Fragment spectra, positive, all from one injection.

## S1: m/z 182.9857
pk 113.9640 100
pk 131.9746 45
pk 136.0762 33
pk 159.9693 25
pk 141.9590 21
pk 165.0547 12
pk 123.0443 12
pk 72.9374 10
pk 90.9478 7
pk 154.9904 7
Probably not a sample metabolite as such: iron adduct ion, FeC5H7N2O2+. Confidence 0.77. It comes off at 1.1 min.

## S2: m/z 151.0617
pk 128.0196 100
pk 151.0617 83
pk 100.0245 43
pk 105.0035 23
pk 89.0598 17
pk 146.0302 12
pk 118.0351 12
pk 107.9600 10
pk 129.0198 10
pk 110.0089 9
Ion formula probably C5H12NO2S+. What was isolated is the M+1 isotope of that ion. It comes off at 1.1 min.

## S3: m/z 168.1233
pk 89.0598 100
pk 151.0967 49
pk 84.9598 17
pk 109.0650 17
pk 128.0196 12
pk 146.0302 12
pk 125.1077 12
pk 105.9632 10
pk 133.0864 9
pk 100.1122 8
[M+NH4]+ of C6H14O4, probably Triethylene glycol, OCCOCCOCCO. Class: Organooxygen compounds. Confidence 0.80. It comes off at 1.1 min.
Fragment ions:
  151.0967 = C6H15O4+ loss of NH3
  133.0864 = C6H13O3+ loss of H2O + NH3
  89.0598 = C4H9O2+ loss of C2H9NO2
Possible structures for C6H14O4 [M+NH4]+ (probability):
  80% Triethylene glycol, OCCOCCOCCO
  20% none of these

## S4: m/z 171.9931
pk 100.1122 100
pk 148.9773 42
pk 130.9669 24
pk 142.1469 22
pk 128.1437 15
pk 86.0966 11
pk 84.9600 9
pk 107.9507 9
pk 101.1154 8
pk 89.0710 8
Likely inorganic or metal-containing ion. Confidence 0.80. It comes off at 1.1 min.

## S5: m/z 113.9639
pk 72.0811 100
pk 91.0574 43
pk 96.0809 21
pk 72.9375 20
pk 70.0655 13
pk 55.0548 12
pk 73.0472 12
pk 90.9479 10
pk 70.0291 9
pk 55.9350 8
Probably not a sample metabolite as such: iron adduct ion, FeC2H4NO+. This scan alone may not settle the call. Confidence 0.95. It comes off at 1.0 min.

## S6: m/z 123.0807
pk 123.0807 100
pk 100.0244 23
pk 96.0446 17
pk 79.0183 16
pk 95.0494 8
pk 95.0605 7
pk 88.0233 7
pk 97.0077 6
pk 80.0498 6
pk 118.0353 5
Likely formula C8H10O ([M+H]+, ion C8H11O+). It comes off at 1.0 min.

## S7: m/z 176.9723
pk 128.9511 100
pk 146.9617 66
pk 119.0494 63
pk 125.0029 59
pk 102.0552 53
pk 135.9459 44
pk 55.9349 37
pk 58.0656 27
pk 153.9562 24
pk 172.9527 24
Likely inorganic or metal-containing ion. Confidence 0.80. It comes off at 1.1 min.

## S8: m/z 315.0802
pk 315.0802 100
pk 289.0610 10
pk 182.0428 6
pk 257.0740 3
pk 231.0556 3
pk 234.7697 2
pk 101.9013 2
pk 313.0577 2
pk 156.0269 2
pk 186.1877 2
Ion formula probably C10H16N2NaO8+. It comes off at 1.1 min.

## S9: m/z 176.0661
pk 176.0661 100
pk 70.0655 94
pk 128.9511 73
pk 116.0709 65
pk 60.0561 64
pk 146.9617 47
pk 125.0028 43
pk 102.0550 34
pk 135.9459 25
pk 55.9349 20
Small ions: 102.0550 C4H8NO2+. It comes off at 1.0 min.

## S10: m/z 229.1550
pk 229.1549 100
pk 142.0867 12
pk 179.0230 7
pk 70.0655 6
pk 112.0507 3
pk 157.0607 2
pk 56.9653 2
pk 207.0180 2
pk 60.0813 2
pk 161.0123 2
Ion formula probably C11H21N2O3+. Class: Carboxylic acids and derivatives. Confidence 0.90. It comes off at 1.0 min.
Fragment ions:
  229.1549 = C11H21N2O3+ precursor
  157.0607 = C6H9N2O3+ loss of C5H12
  142.0867 = C7H12NO2+ loss of C4H9NO
  70.0655 = C4H8N+ loss of C7H13NO3
  60.0813 = C3H10N+ loss of C8H11NO3
Possible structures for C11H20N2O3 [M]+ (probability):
  30% Tmap, CC(C(=O)N1CCCC1C(=O)[O-])[N+](C)(C)C
  70% none of these

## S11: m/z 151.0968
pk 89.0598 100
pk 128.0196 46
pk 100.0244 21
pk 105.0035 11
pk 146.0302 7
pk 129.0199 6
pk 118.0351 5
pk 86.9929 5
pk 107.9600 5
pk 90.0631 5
[M+H]+ of C6H14O4, probably Triethylene glycol, OCCOCCOCCO. Confidence 0.79. It comes off at 1.1 min.
Fragment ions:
  89.0598 = C4H9O2+ loss of C2H6O2
Possible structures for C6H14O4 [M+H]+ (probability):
  79% Triethylene glycol, OCCOCCOCCO
  21% none of these

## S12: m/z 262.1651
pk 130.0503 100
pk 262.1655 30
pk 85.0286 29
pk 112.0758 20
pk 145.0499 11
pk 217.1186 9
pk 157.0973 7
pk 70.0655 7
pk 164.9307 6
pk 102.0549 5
Tentatively the lipid CAR 5:0;O (C12H23NO5, [M+H]+). Confidence 0.56. It comes off at 1.1 min.
Fragment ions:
  262.1655 = C12H24NO5+ precursor
  145.0499 = C6H9O4+ loss of C6H15NO
  130.0503 = C5H8NO3+ loss of C7H16O2
  112.0758 = C6H10NO+ loss of C6H14O4
  102.0549 = C4H8NO2+ loss of C8H16O3
  85.0286 = C4H5O2+ loss of C8H19NO3
  70.0655 = C4H8N+ loss of C8H16O5

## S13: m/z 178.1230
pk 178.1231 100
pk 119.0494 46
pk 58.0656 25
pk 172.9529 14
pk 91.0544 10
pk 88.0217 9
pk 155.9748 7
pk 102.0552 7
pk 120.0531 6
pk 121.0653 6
Composition C11H16NO+; not identified further. This scan alone may not settle the call. Confidence 0.98. It comes off at 1.0 min.
Fragment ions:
  178.1231 = C11H16NO+ precursor
  121.0653 = C8H9O+ loss of C3H7N
  119.0494 = C8H7O+ loss of C3H9N
  91.0544 = C7H7+ loss of C4H9NO
  58.0656 = C3H8N+ loss of C8H8O
Possible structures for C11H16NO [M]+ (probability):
  26% (2-formylphenyl)methyl-trimethylazanium, C[N+](C)(C)Cc1ccccc1C=O
  15% trimethyl(phenacyl)azanium, C[N+](C)(C)CC(=O)c1ccccc1
  6% trimethyl-(4-methylbenzoyl)azanium, Cc1ccc(C(=O)[N+](C)(C)C)cc1
  4% [(E)-2-(4-hydroxyphenyl)ethenyl]-trimethylazanium, C[N+](C)(C)C=Cc1ccc(O)cc1
  4% (3-formylphenyl)methyl-trimethylazanium, C[N+](C)(C)Cc1cccc(C=O)c1
  45% none of these

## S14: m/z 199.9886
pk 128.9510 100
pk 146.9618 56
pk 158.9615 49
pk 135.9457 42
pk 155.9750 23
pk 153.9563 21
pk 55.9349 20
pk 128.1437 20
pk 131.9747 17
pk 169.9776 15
Likely inorganic or metal-containing ion. Confidence 0.80. It comes off at 1.1 min.

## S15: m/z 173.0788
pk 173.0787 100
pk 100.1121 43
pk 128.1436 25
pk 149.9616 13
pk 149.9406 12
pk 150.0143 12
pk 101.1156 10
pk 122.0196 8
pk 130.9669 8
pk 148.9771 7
Composition C6H14NaO4+; not identified further. Another ion of the same compound would help confirm this. Much of the strong signal is not assigned to this ion. It comes off at 1.1 min.

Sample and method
Organism or sample type: Rattus norvegicus
Instrument: Q Exactive
Sex: female
Project: Nicotine Feeding Response Metabolomics
Tags: nicotine, untargetted metabolomics
